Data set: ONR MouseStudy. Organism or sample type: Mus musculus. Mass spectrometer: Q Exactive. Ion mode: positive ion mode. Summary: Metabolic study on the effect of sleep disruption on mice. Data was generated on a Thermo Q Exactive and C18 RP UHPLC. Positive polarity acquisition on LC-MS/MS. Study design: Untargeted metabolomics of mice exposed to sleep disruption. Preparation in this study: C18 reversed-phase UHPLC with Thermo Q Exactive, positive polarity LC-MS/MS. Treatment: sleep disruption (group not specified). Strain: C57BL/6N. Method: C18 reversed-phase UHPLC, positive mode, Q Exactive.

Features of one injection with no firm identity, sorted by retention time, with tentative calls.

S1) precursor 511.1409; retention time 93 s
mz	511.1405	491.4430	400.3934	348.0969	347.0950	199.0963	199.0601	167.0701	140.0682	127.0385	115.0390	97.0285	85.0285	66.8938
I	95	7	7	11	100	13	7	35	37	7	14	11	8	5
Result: Likely formula C21H28O13 ([M+Na]+, ion C21H28NaO13+). Estimated probability 0.76.
Peak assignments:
  m/z 85.0285 C4H5O2+
  m/z 97.0285 C5H5O2+
  m/z 115.0390 C5H7O3+
  m/z 127.0385 C6H7O3+
  m/z 167.0701 C9H11O3+
  m/z 199.0601 C9H11O5+
  m/z 199.0963 C10H15O4+
  m/z 511.1405 C21H28NaO13+ (precursor)

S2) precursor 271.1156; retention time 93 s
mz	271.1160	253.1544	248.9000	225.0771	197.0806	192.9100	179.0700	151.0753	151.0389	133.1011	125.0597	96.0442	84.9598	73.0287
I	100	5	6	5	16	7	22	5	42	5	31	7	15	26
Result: Candidate ion formulas, none certain: C13H19O6+ (score 0.51, explains 68%). The first would be C13H18O6 as [M+H]+. Assuming C13H19O6+: fragment formulas: 225.0771 C11H13O5+, 197.0806 C10H13O4+, 179.0700 C10H11O3+, 151.0753 C9H11O2+, 151.0389 C8H7O3+, 133.1011 C10H13+, 125.0597 C7H9O2+, 73.0287 C3H5O2+.

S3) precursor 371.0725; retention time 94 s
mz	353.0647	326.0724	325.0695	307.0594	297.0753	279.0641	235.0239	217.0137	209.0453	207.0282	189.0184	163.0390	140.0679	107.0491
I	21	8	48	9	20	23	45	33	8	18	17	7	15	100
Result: Precursor loses CH2O2 to 325.0695.

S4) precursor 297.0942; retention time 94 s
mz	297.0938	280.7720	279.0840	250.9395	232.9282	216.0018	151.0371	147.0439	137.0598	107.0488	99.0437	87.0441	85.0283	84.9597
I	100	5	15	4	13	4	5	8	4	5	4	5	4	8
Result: Tentative composition C12H18NaO7+. This scan alone may not settle the call. Estimated probability 0.57.
Peak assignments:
  m/z 85.0283 C4H5O2+
  m/z 87.0441 C4H7O2+
  m/z 99.0437 C5H7O2+
  m/z 107.0488 C7H7O+
  m/z 137.0598 C8H9O2+
  m/z 147.0439 C9H7O2+
  m/z 151.0371 C6H8NaO3+
  m/z 279.0840 C12H16NaO6+
  m/z 297.0938 C12H18NaO7+ (precursor)

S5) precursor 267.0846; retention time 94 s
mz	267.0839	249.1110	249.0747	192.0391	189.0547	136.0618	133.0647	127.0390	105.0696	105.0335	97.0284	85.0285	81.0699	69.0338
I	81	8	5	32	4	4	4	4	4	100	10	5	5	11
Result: Precursor loses C6H10O5 to 105.0335. By mass alone: 85.0285 C4H5O2+, 81.0699 C6H9+.

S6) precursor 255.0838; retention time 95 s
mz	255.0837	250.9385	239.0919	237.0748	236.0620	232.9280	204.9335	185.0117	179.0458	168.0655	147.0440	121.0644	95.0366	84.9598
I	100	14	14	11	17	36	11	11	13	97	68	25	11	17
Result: Precursor loses H2O to 237.0748.

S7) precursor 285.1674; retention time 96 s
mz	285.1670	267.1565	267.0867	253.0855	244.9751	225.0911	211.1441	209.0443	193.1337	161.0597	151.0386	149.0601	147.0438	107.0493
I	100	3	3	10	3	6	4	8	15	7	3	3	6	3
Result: Precursor loses H2O to 267.1565.

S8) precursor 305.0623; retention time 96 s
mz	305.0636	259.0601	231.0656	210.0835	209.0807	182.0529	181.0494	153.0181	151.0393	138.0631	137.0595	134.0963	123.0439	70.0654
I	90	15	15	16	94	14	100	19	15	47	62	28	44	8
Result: By mass alone: 70.0654 C4H8N+. Candidate ion formulas, none certain: C11H17N2O4S2+ (score 0.41, explains 91%).

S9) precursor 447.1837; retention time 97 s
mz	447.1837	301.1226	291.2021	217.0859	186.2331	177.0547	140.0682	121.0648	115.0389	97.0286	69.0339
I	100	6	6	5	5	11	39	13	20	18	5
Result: By mass alone: 115.0389 C5H7O3+, 69.0339 C4H5O+.

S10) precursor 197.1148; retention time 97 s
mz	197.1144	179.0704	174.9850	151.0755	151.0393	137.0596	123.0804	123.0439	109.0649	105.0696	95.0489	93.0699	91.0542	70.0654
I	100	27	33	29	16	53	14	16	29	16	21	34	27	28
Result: Unknown.

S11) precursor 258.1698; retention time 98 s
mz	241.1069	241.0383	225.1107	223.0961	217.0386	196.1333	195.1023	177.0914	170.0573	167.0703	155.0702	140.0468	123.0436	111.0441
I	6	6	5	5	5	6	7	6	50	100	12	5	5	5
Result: Tentative composition C13H24NO4+. The call may need more than this one scan. Much of the strong signal is not assigned to this ion.

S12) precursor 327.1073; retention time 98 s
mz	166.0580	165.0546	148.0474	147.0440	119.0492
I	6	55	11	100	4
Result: Likely Coumaroyl Hexoside, O=C(C=Cc1ccc(O)cc1)OC1OC(CO)C(O)C(O)C1O or a close isomer (C15H18O8, [M+H]+). Class: Cinnamic acids and derivatives. Estimated probability 0.80.
Peak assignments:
  m/z 119.0492 C8H7O+
  m/z 147.0440 C9H7O2+
  m/z 165.0546 C9H9O3+
Possible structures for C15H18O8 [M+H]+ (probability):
  Coumaroyl Hexoside, O=C(C=Cc1ccc(O)cc1)OC1OC(CO)C(O)C(O)C1O 33%
  O=C(O)C=Cc1ccc(OC2OC(CO)C(O)C(O)C2O)cc1 7%
  O=C(C=Cc1ccccc1O)OC1OC(CO)C(O)C(O)C1O 4%
  O=C(C=Cc1ccc(O)cc1)OCC1OC(O)C(O)C(O)C1O 3%
  O=c1ccc2c(o1)CC(OC1OC(CO)C(O)C(O)C1O)C=C2 3%
  not listed 50%

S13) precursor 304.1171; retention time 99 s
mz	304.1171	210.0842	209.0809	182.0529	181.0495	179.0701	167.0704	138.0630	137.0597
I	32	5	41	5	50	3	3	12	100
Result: Candidate ion formulas, none certain: C16H18NO5+ (score 0.90, explains 77%). The first would be C16H17NO5 as [M+H]+. Assuming C16H18NO5+: fragment formulas: 209.0809 C11H13O4+, 181.0495 C9H9O4+, 137.0597 C8H9O2+.

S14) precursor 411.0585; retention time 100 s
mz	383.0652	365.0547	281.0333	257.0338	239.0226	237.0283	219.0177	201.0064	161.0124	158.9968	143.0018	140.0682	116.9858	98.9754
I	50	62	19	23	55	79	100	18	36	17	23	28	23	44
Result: Likely metal adduct ion. Estimated probability 0.76.

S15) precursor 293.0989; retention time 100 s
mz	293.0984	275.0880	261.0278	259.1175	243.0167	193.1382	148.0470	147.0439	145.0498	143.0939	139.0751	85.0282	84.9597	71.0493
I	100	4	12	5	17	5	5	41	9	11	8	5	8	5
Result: Tentative composition C13H18NaO6+. This scan alone may not settle the call. Estimated probability 0.76.
Peak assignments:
  m/z 71.0493 C4H7O+
  m/z 85.0282 C4H5O2+
  m/z 139.0751 C8H11O2+
  m/z 145.0498 C6H9O4+
  m/z 147.0439 C9H7O2+
  m/z 275.0880 C13H16NaO5+
  m/z 293.0984 C13H18NaO6+ (precursor)

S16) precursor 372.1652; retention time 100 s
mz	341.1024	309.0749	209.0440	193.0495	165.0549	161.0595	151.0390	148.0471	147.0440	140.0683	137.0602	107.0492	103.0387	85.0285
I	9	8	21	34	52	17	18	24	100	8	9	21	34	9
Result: Tentative composition C18H22N5O4+. This scan alone may not settle the call. Estimated probability 0.77.
Peak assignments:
  m/z 85.0285 C4H5O2+
  m/z 103.0387 C4H7O3+
  m/z 107.0492 C7H7O+
  m/z 137.0602 C8H9O2+
  m/z 147.0440 C9H7O2+
  m/z 151.0390 C8H7O3+
  m/z 161.0595 C10H9O2+
  m/z 165.0549 C9H9O3+
  m/z 193.0495 C10H9O4+
  m/z 209.0440 C8H7N3O4+•

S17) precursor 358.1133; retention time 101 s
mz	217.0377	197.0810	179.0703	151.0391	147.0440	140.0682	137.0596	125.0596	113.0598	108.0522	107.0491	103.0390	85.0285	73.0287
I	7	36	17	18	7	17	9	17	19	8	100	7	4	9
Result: Tentative composition C15H20NO9+. Estimated probability 0.51.
Peak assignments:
  m/z 73.0287 C3H5O2+
  m/z 103.0390 C4H7O3+
  m/z 107.0491 C7H7O+
  m/z 113.0598 C6H9O2+
  m/z 125.0596 C7H9O2+
  m/z 137.0596 C8H9O2+
  m/z 147.0440 C9H7O2+
  m/z 151.0391 C8H7O3+
  m/z 179.0703 C10H11O3+
  m/z 197.0810 C10H13O4+

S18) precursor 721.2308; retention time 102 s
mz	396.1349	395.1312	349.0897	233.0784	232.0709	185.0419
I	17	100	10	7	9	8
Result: Likely formula C32H42O17 ([M+Na]+, ion C32H42NaO17+). Class: Prenol lipids. Estimated probability 0.84.
Peak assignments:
  m/z 185.0419 C6H10NaO5+
  m/z 233.0784 C11H14NaO4+

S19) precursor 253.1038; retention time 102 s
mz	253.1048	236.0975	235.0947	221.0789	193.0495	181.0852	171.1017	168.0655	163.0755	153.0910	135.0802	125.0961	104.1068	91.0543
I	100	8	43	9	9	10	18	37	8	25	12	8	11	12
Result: Tentative composition C11H18NaO5+. Estimated probability 0.59.
Peak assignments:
  m/z 91.0543 C7H7+
  m/z 125.0961 C8H13O+
  m/z 135.0802 C9H11O+
  m/z 153.0910 C9H13O2+
  m/z 163.0755 C10H11O2+
  m/z 171.1017 C9H15O3+
  m/z 181.0852 C10H13O3+
  m/z 221.0789 C10H14NaO4+
  m/z 235.0947 C11H16NaO4+
  m/z 253.1048 C11H18NaO5+ (precursor)

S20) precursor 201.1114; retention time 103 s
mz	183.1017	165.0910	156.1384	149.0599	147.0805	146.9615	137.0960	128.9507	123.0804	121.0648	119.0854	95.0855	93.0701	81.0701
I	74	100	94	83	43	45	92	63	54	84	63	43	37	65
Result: Likely formula C10H16O4 ([M+H]+, ion C10H17O4+). Estimated probability 0.84.
Peak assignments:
  m/z 81.0701 C6H9+
  m/z 93.0701 C7H9+
  m/z 95.0855 C7H11+
  m/z 119.0854 C9H11+
  m/z 121.0648 C8H9O+
  m/z 123.0804 C8H11O+
  m/z 137.0960 C9H13O+
  m/z 147.0805 C10H11O+
  m/z 149.0599 C9H9O2+
  m/z 165.0910 C10H13O2+
  m/z 183.1017 C10H15O3+

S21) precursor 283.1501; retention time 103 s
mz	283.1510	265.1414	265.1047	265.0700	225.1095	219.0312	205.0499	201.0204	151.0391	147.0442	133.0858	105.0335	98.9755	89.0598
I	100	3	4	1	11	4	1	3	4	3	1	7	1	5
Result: Precursor loses H2O to 265.1414. By mass alone: 89.0598 C4H9O2+. Often a marker: 89.0598 (polyethylene glycol unit); isomers are possible.

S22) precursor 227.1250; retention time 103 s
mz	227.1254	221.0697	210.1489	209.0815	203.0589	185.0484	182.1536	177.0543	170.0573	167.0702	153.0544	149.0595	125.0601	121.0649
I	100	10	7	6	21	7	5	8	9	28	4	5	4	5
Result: Unknown.

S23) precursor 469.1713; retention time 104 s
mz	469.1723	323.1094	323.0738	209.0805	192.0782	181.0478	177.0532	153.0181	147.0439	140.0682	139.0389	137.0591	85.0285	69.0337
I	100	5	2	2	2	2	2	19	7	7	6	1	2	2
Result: By mass alone: 85.0285 C4H5O2+.

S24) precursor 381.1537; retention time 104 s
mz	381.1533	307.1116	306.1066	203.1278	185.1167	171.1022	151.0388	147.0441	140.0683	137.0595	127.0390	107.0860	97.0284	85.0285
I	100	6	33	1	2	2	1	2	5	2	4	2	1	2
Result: By mass alone: 171.1022 C9H15O3+, 85.0285 C4H5O2+.

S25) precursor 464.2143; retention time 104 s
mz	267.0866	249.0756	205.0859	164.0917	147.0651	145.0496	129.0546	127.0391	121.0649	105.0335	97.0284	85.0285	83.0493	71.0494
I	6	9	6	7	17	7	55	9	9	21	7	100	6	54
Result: Tentatively CC1OC(OCC2OC(OCCc3ccc(O)cc3)C(O)C(O)C2O)C(O)C(O)C1O or a related isomer (C20H30O11, [M+NH4]+). Class: Organooxygen compounds. Estimated probability 0.51.
Peak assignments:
  m/z 71.0494 C4H7O+
  m/z 83.0493 C5H7O+
  m/z 85.0285 C4H5O2+
  m/z 97.0284 C5H5O2+
  m/z 105.0335 C7H5O+
  m/z 121.0649 C8H9O+
  m/z 127.0391 C6H7O3+
  m/z 129.0546 C6H9O3+
  m/z 145.0496 C6H9O4+
  m/z 147.0651 C6H11O4+
  m/z 164.0917 C6H14NO4+
  m/z 205.0859 C12H13O3+
  m/z 249.0756 C13H13O5+
Possible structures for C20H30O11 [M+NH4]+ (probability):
  crosatoside B, CC1OC(OC2C(OCCc3ccc(O)cc3)OC(CO)C(O)C2O)C(O)C(O)C1O 8%
  CC1OC(OCC2OC(Oc3ccc(CCO)cc3)C(O)C(O)C2O)C(O)C(O)C1O 7%
  CC1OC(OCC2OC(OCCc3ccc(O)cc3)C(O)C(O)C2O)C(O)C(O)C1O 5%
  not listed 80%

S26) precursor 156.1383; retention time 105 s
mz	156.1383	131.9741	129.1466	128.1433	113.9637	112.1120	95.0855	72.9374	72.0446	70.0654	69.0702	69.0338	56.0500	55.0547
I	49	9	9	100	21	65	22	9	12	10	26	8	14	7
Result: Likely formula C9H17NO ([M+H]+, ion C9H18NO+). Estimated probability 0.73.
Peak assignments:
  m/z 55.0547 C4H7+
  m/z 56.0500 C3H6N+
  m/z 69.0338 C4H5O+
  m/z 69.0702 C5H9+
  m/z 70.0654 C4H8N+
  m/z 72.0446 C3H6NO+
  m/z 95.0855 C7H11+
  m/z 112.1120 C7H14N+
  m/z 128.1433 C8H18N+
  m/z 156.1383 C9H18NO+ (precursor)

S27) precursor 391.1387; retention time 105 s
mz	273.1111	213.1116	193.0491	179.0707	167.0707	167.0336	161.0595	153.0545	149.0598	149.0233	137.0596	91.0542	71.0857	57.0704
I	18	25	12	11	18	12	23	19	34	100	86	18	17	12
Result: Tentative composition C20H23O8+. The call may need more than this one scan. Estimated probability 0.62.
Peak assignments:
  m/z 57.0704 C4H9+
  m/z 71.0857 C5H11+
  m/z 91.0542 C7H7+
  m/z 137.0596 C8H9O2+
  m/z 149.0233 C8H5O3+
  m/z 149.0598 C9H9O2+
  m/z 153.0545 C8H9O3+
  m/z 161.0595 C10H9O2+
  m/z 167.0336 C8H7O4+
  m/z 167.0707 C9H11O3+
  m/z 179.0707 C10H11O3+
  m/z 193.0491 C10H9O4+
  m/z 213.1116 C11H17O4+
  m/z 273.1111 C16H17O4+

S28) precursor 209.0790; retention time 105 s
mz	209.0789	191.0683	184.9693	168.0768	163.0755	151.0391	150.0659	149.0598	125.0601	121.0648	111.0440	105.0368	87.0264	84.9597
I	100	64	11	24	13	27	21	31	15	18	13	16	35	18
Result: Precursor loses H2O to 191.0683. By mass alone: 125.0601 C7H9O2+.

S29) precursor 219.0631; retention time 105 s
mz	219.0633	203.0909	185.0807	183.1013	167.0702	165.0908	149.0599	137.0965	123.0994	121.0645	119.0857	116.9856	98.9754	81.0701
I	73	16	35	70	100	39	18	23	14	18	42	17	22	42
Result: Tentative composition C10H12NaO4+. This ion alone may not settle the call. Estimated probability 0.79.
Peak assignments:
  m/z 81.0701 C6H9+
  m/z 121.0645 C8H9O+
  m/z 149.0599 C9H9O2+
  m/z 167.0702 C9H11O3+
  m/z 219.0633 C10H12NaO4+ (precursor)
